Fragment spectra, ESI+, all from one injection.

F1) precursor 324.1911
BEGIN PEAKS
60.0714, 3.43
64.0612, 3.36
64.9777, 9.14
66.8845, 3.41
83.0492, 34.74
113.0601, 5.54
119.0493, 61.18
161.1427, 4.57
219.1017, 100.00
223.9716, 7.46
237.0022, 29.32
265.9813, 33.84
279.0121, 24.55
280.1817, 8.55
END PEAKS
By mass alone: 113.0601 C6H9O2+, 83.0492 C5H7O+. Ranked ion formulas (unconfirmed): C16H26N3O4+ (score 0.16, explains 44%). Retention 3.8 min.

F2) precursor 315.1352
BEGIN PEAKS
51.0602, 2.37
55.9756, 2.37
57.0043, 2.40
72.1069, 2.39
80.9478, 3.03
84.9600, 3.36
101.9116, 2.47
105.0335, 19.54 = C7H5O+
123.1167, 3.61
123.1360, 3.14
149.0598, 100.00 = C9H9O2+
156.0771, 3.93
214.1101, 3.59
227.1178, 27.91 = C14H15N2O+ loss of C3H4O3
232.9083, 3.25
232.9275, 22.83
250.9378, 6.42
255.1127, 4.66 = C15H15N2O2+ loss of C2H4O2
269.1279, 4.85 = C16H17N2O2+ loss of CH2O2
287.1386, 18.97 = C16H19N2O3+ loss of CO
315.1335, 38.18 = precursor
END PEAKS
Likely formula C17H18N2O4 ([M+H]+, ion C17H19N2O4+). A better scan would help confirm this. Retention 3.6 min.
Ranked candidates for C17H18N2O4 [M+H]+: C=CC1=C(C)C(=O)NC1=Cc1[nH]c(C=O)c(CCC(=O)O)c1C (16%); C=CC1=C(C)C(=Cc2[nH]c(C=O)c(CCC(=O)O)c2C)NC1=O (7%); other (77%)

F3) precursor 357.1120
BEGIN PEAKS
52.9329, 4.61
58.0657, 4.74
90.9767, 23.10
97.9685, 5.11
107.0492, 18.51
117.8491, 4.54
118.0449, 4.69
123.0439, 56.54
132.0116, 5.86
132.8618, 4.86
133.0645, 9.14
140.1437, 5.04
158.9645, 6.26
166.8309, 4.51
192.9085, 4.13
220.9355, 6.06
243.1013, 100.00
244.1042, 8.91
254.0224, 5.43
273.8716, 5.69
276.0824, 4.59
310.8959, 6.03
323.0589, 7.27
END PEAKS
Ion formula probably C15H21N2O6S+. Another ion of the same compound would help confirm this. Retention 3.5 min.
